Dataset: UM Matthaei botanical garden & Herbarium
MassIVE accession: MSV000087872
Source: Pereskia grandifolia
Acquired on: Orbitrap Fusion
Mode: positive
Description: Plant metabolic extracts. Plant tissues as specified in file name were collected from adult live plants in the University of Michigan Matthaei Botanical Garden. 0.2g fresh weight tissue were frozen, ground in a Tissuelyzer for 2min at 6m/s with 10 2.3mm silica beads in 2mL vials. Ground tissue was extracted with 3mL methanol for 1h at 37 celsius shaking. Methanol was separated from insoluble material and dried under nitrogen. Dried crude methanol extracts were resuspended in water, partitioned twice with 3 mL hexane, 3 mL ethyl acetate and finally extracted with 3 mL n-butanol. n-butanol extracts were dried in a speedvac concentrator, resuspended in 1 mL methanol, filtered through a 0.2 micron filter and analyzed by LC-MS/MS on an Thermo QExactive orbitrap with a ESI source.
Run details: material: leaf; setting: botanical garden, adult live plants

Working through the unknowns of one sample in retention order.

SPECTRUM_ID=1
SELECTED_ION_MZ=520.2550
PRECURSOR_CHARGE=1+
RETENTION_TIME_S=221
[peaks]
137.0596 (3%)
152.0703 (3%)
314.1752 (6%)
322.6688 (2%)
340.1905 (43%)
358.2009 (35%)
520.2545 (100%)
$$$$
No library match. Candidate ion formulas, none certain: C27H38NO9+ (93% of fragment height). Low-mass fragments fit 152.0703 C8H10NO2+, 137.0596 C8H9O2+.

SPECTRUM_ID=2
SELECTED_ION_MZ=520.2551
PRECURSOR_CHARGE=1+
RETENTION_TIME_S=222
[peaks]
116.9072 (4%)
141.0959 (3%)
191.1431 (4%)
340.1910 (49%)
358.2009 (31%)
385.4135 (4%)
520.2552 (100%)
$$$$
Best ion formula, uncertain: C27H38NO9+. A better scan would help confirm this.
Assigned peaks: m/z 520.2552 C27H38NO9+ precursor | m/z 358.2009 C21H28NO4+ | m/z 340.1910 C21H26NO3+ | m/z 191.1431 C13H19O+

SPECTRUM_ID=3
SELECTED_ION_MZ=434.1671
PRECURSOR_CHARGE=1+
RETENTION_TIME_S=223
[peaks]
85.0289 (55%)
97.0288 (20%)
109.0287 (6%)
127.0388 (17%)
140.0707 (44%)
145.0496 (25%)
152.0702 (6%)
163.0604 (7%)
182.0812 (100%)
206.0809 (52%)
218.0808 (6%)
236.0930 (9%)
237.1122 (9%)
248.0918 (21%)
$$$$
Best ion formula, uncertain: C18H28NO11+. A better scan would help confirm this.
Assigned peaks: m/z 237.1122 C13H17O4+ | m/z 218.0808 C12H12NO3+ | m/z 206.0809 C11H12NO3+ | m/z 182.0812 C9H12NO3+ | m/z 163.0604 C6H11O5+ | m/z 152.0702 C8H10NO2+ | m/z 145.0496 C6H9O4+ | m/z 127.0388 C6H7O3+ | m/z 109.0287 C6H5O2+ | m/z 97.0288 C5H5O2+ | m/z 85.0289 C4H5O2+

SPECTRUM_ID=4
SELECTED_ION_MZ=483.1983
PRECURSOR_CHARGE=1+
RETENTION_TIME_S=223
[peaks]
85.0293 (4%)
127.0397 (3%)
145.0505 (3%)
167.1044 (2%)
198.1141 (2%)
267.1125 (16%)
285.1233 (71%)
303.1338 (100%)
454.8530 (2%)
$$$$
Likely formula C22H30N2O10 ([M+H]+, ion C22H31N2O10+).
Assigned peaks: m/z 303.1338 C16H19N2O4+ | m/z 285.1233 C16H17N2O3+ | m/z 85.0293 C4H5O2+

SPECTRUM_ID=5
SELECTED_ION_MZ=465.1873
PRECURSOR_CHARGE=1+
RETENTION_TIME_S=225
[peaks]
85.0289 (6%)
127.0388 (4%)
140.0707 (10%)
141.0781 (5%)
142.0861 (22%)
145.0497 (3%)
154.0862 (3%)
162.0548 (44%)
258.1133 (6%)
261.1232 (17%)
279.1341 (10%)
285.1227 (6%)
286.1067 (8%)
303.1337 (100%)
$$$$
Likely formula C22H28N2O9 ([M+H]+, ion C22H29N2O9+). A better scan would help confirm this.
Assigned peaks: m/z 303.1337 C16H19N2O4+ | m/z 286.1067 C16H16NO4+ | m/z 285.1227 C16H17N2O3+ | m/z 279.1341 C14H19N2O4+ | m/z 261.1232 C14H17N2O3+ | m/z 258.1133 C15H16NO3+ | m/z 162.0548 C9H8NO2+ | m/z 142.0861 C7H12NO2+ | m/z 140.0707 C7H10NO2+ | m/z 85.0289 C4H5O2+

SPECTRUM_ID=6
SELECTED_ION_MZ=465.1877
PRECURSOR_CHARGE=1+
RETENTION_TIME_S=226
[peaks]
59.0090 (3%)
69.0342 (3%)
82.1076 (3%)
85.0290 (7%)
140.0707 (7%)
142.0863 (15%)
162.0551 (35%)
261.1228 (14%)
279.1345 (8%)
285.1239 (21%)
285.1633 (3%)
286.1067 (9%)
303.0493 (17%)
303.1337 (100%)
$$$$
Likely formula C22H28N2O9 ([M+H]+, ion C22H29N2O9+). A better scan would help confirm this.
Assigned peaks: m/z 303.1337 C16H19N2O4+ | m/z 303.0493 C15H11O7+ | m/z 286.1067 C16H16NO4+ | m/z 285.1239 C16H17N2O3+ | m/z 279.1345 C14H19N2O4+ | m/z 261.1228 C14H17N2O3+ | m/z 162.0551 C9H8NO2+ | m/z 142.0863 C7H12NO2+ | m/z 140.0707 C7H10NO2+ | m/z 85.0290 C4H5O2+

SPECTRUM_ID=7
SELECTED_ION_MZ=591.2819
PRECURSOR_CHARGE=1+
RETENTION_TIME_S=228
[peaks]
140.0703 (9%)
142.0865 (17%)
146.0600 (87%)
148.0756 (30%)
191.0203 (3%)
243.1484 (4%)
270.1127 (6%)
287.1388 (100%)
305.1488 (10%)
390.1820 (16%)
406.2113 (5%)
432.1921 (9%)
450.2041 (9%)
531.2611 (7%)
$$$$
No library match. No formula scored well. Low-mass fragments fit 142.0865 C7H12NO2+, 140.0703 C7H10NO2+.

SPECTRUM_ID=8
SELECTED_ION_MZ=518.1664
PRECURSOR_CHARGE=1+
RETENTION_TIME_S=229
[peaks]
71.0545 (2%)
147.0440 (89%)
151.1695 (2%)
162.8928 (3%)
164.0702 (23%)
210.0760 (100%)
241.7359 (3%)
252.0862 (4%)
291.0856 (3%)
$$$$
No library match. Candidate ion formulas, none certain: C25H28NO11+ (81% of fragment height).

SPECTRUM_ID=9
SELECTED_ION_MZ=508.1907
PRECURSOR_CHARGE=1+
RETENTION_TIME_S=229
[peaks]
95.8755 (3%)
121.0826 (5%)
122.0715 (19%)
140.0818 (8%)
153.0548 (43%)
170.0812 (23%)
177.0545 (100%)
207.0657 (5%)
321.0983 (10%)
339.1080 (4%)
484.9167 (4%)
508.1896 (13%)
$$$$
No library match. No formula scored well. Low-mass fragments fit 170.0812 C8H12NO3+, 153.0548 C8H9O3+, 140.0818 C6H10N3O+, 122.0715 C6H8N3+.

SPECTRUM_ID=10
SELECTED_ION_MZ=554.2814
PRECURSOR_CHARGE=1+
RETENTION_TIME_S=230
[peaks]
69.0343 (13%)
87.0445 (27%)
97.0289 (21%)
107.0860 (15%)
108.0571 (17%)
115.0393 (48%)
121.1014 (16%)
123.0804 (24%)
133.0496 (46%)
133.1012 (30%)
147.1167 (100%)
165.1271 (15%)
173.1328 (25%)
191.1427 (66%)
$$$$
Best ion formula, uncertain: C24H44NO13+.
Assigned peaks: m/z 191.1427 C13H19O+ | m/z 173.1328 C13H17+ | m/z 165.1271 C11H17O+ | m/z 147.1167 C11H15+ | m/z 133.1012 C10H13+ | m/z 133.0496 C5H9O4+ | m/z 123.0804 C8H11O+ | m/z 121.1014 C9H13+ | m/z 115.0393 C5H7O3+ | m/z 108.0571 C7H8O+• | m/z 107.0860 C8H11+ | m/z 97.0289 C5H5O2+ | m/z 87.0445 C4H7O2+ | m/z 69.0343 C4H5O+

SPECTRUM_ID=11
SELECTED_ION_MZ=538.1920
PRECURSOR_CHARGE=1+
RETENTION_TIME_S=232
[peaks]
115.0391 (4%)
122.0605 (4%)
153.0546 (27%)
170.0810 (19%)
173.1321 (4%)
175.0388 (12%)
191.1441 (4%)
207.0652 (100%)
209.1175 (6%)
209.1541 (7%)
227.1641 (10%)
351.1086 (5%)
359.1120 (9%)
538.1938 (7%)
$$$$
Best ion formula, uncertain: C25H32NO12+.
Assigned peaks: m/z 538.1938 C25H32NO12+ precursor | m/z 359.1120 C19H19O7+ | m/z 227.1641 C13H23O3+ | m/z 209.1541 C13H21O2+ | m/z 209.1175 C12H17O3+ | m/z 207.0652 C11H11O4+ | m/z 175.0388 C10H7O3+ | m/z 173.1321 C13H17+ | m/z 170.0810 C8H12NO3+ | m/z 153.0546 C8H9O3+

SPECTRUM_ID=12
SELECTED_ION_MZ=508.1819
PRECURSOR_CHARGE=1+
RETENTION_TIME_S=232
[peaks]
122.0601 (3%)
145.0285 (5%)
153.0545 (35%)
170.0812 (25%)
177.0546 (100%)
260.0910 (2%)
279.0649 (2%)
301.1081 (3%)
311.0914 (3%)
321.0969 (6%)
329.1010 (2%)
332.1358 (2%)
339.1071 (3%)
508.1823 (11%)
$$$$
Likely formula C24H29NO11 ([M+H]+, ion C24H30NO11+). A better scan would help confirm this.
Assigned peaks: m/z 508.1823 C24H30NO11+ precursor | m/z 321.0969 C16H17O7+ | m/z 177.0546 C10H9O3+ | m/z 170.0812 C8H12NO3+ | m/z 153.0545 C8H9O3+ | m/z 145.0285 C9H5O2+
Ranked candidates for C24H29NO11 [M+H]+: COc1cc(C=CC(=O)OCC2OC(OCc3cnc(C)c(O)c3CO)C(O)C(O)C2O)ccc1O (in silico), p=0.14 | not listed, p=0.86

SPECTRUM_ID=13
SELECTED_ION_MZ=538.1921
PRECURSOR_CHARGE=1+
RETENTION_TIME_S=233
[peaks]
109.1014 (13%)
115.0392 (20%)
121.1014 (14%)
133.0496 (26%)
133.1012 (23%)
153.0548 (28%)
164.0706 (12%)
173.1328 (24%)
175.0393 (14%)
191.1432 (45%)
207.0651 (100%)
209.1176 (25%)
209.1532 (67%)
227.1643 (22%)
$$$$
Best ion formula, uncertain: C25H32NO12+.
Assigned peaks: m/z 227.1643 C13H23O3+ | m/z 209.1532 C13H21O2+ | m/z 209.1176 C12H17O3+ | m/z 207.0651 C11H11O4+ | m/z 191.1432 C13H19O+ | m/z 175.0393 C10H7O3+ | m/z 173.1328 C13H17+ | m/z 164.0706 C9H10NO2+ | m/z 153.0548 C8H9O3+ | m/z 133.1012 C10H13+ | m/z 133.0496 C5H9O4+ | m/z 121.1014 C9H13+ | m/z 115.0392 C5H7O3+ | m/z 109.1014 C8H13+

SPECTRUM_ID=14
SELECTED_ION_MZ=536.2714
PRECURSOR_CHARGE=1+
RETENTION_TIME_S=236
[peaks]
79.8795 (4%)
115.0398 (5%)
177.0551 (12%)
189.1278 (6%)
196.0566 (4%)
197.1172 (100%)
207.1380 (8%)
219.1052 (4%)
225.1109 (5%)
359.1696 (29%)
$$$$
Likely formula C24H38O12 ([M+NH4]+, ion C24H42NO12+). A better scan would help confirm this.
Assigned peaks: m/z 359.1696 C17H27O8+ | m/z 207.1380 C13H19O2+ | m/z 197.1172 C11H17O3+ | m/z 189.1278 C13H17O+ | m/z 177.0551 C10H9O3+ | m/z 115.0398 C5H7O3+

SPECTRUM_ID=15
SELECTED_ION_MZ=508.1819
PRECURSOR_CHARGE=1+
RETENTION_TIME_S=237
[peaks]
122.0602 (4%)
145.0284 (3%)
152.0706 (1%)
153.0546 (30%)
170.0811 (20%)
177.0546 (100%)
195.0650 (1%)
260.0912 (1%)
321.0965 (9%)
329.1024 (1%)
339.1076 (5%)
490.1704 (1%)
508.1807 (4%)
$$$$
Likely formula C24H29NO11 ([M+H]+, ion C24H30NO11+). A better scan would help confirm this.
Assigned peaks: m/z 508.1807 C24H30NO11+ precursor | m/z 339.1076 C16H19O8+ | m/z 321.0965 C16H17O7+ | m/z 177.0546 C10H9O3+ | m/z 170.0811 C8H12NO3+ | m/z 153.0546 C8H9O3+
Ranked candidates for C24H29NO11 [M+H]+: COc1cc(C=CC(=O)OCC2OC(OCc3cnc(C)c(O)c3CO)C(O)C(O)C2O)ccc1O (in silico), p=0.15 | not listed, p=0.85
